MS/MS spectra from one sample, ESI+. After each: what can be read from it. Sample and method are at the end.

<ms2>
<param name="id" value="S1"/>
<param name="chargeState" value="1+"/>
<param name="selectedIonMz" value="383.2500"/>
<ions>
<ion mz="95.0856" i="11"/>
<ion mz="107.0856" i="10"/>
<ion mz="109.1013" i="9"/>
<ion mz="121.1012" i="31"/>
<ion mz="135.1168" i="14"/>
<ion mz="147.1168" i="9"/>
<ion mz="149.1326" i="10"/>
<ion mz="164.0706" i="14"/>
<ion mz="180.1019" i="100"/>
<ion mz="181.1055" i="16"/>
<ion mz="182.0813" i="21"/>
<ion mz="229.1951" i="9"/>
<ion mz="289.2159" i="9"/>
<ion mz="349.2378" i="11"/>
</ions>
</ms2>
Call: Small ions: 149.1326 C11H17+, 147.1168 C11H15+, 135.1168 C10H15+, 109.1013 C8H13+, 107.0856 C8H11+, 95.0856 C7H11+. No formula scored well. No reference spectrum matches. Eluted at 2.8 min.

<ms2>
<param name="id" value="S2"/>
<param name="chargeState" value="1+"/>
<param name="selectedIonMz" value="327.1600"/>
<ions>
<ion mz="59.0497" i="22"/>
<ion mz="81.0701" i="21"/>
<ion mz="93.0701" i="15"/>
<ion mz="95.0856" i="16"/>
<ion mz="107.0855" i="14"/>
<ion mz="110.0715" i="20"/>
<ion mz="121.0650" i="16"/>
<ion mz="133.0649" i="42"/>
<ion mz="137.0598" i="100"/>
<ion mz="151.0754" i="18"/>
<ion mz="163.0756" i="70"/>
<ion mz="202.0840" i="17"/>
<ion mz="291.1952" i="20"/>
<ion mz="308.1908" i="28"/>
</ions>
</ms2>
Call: Small ions: 107.0855 C8H11+, 95.0856 C7H11+, 93.0701 C7H9+, 81.0701 C6H9+, 59.0497 C3H7O+. Formula candidates: C20H23O4+ 0.30. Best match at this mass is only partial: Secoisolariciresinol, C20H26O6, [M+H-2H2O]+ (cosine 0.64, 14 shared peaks). Eluted at 2.9 min.

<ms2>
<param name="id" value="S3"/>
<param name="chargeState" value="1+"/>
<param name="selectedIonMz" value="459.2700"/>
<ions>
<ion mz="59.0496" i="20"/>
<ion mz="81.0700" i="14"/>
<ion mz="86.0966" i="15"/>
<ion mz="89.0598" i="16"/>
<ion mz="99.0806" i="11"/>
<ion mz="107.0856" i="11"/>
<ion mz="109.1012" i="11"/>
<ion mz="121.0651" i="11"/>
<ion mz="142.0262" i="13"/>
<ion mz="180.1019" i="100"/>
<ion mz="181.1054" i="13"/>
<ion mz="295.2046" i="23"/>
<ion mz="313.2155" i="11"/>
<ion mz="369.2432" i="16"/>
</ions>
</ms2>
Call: Small ions: 109.1012 C8H13+, 107.0856 C8H11+, 89.0598 C4H9O2+, 86.0966 C5H12N+, 81.0700 C6H9+, 59.0496 C3H7O+. Possible markers: 89.0598 (polyethylene glycol unit), 86.0966 (leucine or isoleucine immonium). No formula scored well. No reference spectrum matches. Eluted at 2.9 min.

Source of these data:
Species: Rattus norvegicus
Acquired on: Q Exactive
Sample metadata: material: feces
Data set: ONR RatStudy
